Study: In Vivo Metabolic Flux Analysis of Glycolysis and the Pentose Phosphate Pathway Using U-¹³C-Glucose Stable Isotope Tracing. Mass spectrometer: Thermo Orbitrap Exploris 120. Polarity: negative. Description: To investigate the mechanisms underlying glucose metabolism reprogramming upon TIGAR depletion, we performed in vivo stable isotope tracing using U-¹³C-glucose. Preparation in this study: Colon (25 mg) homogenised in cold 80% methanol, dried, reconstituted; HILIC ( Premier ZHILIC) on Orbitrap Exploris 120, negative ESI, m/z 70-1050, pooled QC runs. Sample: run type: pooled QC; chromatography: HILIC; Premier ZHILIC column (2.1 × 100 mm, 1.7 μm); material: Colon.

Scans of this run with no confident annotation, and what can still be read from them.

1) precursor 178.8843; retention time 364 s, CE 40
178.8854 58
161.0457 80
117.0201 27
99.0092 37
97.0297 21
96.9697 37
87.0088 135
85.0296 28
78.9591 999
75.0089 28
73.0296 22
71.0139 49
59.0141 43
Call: Unassigned. The spectrum may be mixed.

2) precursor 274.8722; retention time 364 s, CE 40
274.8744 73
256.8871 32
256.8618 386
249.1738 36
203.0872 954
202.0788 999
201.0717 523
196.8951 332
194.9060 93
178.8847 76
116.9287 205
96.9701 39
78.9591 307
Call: Reads as inorganic or metal-containing ion. Estimated probability 0.80.

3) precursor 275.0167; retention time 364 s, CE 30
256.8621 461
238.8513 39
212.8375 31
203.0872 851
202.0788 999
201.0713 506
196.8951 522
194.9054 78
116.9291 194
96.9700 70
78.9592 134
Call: Ion formula C6H12O10P-; adduct and structure open. Some main peaks are unassigned, so the spectrum may be mixed. The spectrum may be mixed.

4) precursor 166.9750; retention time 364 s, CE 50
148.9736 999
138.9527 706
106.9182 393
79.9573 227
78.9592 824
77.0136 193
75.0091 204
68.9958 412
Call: Best ion formula, uncertain: C3H4O6P-. Some main peaks are unassigned, so the spectrum may be mixed. The spectrum may be mixed.

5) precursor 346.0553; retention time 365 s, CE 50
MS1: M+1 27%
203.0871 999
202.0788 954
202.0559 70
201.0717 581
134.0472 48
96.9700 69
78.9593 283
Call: Best ion formula, uncertain: C10H13N5O7P-. Some main peaks are unassigned, so the spectrum may be mixed.

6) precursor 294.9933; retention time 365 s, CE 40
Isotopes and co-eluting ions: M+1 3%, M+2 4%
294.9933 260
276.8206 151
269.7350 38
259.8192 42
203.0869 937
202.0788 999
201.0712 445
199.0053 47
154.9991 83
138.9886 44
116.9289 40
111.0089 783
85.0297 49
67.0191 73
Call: By mass alone: 111.0089 C5H3O3-, 67.0191 C4H3O-.

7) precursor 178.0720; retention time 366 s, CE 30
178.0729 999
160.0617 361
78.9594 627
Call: Best ion formula, uncertain: C6H12NO5-. The spectrum may be mixed.

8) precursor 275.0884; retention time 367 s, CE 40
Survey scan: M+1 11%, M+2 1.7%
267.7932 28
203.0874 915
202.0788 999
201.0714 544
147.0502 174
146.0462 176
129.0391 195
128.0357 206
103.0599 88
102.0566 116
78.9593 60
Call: Best ion formula, uncertain: C10H15N2O7-.

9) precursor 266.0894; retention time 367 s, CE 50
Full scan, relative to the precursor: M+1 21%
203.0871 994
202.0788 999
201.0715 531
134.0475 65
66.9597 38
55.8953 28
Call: Best ion formula, uncertain: C10H12N5O4-. Some main peaks are unassigned, so the spectrum may be mixed.

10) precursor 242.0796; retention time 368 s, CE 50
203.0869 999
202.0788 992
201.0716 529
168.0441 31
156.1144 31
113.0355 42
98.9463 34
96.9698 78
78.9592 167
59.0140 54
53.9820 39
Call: Best ion formula, uncertain: C7H17NO6P-. This scan alone may not settle the call. Some main peaks are unassigned, so the spectrum may be mixed. The spectrum may be mixed.

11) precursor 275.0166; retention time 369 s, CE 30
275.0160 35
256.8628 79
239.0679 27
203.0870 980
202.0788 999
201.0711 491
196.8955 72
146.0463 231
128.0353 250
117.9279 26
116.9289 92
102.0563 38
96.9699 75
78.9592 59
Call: Ion formula C6H12O10P-; adduct and structure open. Some main peaks are unassigned, so the spectrum may be mixed. The spectrum may be mixed.

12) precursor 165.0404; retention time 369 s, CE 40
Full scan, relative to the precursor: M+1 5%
165.0406 574 precursor
147.0303 59 C5H7O5- (H2O lost)
129.0195 127 C5H5O4- (2 H2O lost)
123.0574 32
99.0092 74 C4H3O3- (CH6O3 lost)
87.0089 46 C3H3O3- (C2H6O3 lost)
75.0089 999 C2H3O3- (C3H6O3 lost)
71.0141 37
59.0140 215 C2H3O2- acetate or sugar cross-ring ion
57.0348 46 C3H5O- (C2H4O5 lost)
Call: [M-H]- of C5H10O6, probably Xylonic acid, O=C(O)C(O)C(O)C(O)CO. Likely class: Organooxygen compounds. Estimated probability 0.77.
Candidates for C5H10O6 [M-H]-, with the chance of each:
  Xylonic acid, O=C(O)C(O)C(O)C(O)CO: 77%
  not listed: 23%

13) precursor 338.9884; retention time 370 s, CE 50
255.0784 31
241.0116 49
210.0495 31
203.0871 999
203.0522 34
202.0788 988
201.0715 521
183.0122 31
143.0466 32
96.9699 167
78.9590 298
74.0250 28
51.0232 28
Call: Best ion formula, uncertain: C6H13O12P2-. Some main peaks are unassigned, so the spectrum may be mixed. The spectrum may be mixed.

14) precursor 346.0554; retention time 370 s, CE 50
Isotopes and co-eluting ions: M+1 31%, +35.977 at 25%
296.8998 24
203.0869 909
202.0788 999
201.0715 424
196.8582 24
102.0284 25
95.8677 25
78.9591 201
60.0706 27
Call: Tentative formulas, best first: C17H11ClF2N3O- (72% of fragment height).

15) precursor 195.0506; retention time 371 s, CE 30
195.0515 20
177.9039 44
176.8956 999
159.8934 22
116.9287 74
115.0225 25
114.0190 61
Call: Best ion formula, uncertain: C6H11O7-. The spectrum may be mixed.

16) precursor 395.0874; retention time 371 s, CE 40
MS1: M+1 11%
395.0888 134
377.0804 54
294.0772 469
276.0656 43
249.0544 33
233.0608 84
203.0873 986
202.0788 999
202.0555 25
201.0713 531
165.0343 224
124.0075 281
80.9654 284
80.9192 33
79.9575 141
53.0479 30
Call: Tentative formulas, best first: C18H17F2N2O4S- (86% of fragment height). Top candidate: [M-H]- of C18H18F2N2O4S. Assuming C18H17F2N2O4S-: assigned ions: 276.0656 C15H12F2NS-, 124.0075 C2H6NO3S-, 80.9654 HO3S-.

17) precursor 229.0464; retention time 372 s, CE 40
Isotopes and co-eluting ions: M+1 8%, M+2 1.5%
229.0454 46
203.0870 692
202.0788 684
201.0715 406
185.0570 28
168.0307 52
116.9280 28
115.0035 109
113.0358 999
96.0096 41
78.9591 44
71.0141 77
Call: Likely formula C8H10N2O6 ([M-H]-, ion C8H9N2O6-). Some main peaks are unassigned, so the spectrum may be mixed.

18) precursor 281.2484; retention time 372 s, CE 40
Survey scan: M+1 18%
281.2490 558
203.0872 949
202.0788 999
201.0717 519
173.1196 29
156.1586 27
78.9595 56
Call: Ion formula C18H33O2-; adduct and structure open. Some main peaks are unassigned, so the spectrum may be mixed.

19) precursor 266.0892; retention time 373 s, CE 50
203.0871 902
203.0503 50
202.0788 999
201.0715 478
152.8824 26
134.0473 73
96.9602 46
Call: Best ion formula, uncertain: C10H12N5O4-. Some main peaks are unassigned, so the spectrum may be mixed.

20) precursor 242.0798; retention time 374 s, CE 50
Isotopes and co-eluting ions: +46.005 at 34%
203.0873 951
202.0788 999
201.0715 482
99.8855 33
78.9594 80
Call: Best ion formula, uncertain: C7H17NO6P-. This scan alone may not settle the call. Some main peaks are unassigned, so the spectrum may be mixed.

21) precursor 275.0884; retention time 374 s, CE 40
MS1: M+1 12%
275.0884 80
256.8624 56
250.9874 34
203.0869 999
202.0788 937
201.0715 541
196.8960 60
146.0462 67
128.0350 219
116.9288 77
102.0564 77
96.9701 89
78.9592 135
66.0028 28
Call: Best ion formula, uncertain: C10H15N2O7-.

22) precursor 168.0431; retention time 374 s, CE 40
168.0446 72 precursor
93.1133 33
78.9590 999 O3P- (C4H11NO lost)
Call: Likely formula C4H12NO4P ([M-H]-, ion C4H11NO4P-). This scan alone may not settle the call. Estimated probability 0.87.
Candidates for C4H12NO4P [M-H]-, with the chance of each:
  Demanyl phosphate, CN(C)CCOP(=O)(O)O: 33%
  (2-amino-2-methylpropyl) dihydrogen phosphate, CC(C)(N)COP(=O)(O)O: 3%
  not listed: 64%

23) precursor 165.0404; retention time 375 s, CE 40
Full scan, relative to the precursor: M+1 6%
165.0406 553 precursor
147.0300 55 C5H7O5- (H2O lost)
129.0196 89 C5H5O4- (2 H2O lost)
99.0090 80 C4H3O3- (CH6O3 lost)
87.0092 41 C3H3O3- (C2H6O3 lost)
75.0088 999 C2H3O3- (C3H6O3 lost)
72.9935 30
71.0142 56 C3H3O2- (C2H6O4 lost)
59.0138 212 C2H3O2- acetate or sugar cross-ring ion
57.0346 49 C3H5O- (C2H4O5 lost)
Call: [M-H]- of C5H10O6, probably Xylonic acid, O=C(O)C(O)C(O)C(O)CO. Likely class: Organooxygen compounds. Estimated probability 0.78.
Candidates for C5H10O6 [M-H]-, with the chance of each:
  Xylonic acid, O=C(O)C(O)C(O)C(O)CO: 78%
  not listed: 22%

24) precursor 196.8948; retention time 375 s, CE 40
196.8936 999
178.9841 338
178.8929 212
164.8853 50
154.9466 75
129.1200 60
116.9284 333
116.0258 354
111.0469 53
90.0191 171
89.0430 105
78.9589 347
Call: Reads as inorganic or metal-containing ion. Estimated probability 0.80. The spectrum may be mixed.

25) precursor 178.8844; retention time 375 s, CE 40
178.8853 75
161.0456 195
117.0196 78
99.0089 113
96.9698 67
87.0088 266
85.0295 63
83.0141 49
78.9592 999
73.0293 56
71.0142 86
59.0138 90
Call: No annotation. The spectrum may be mixed.
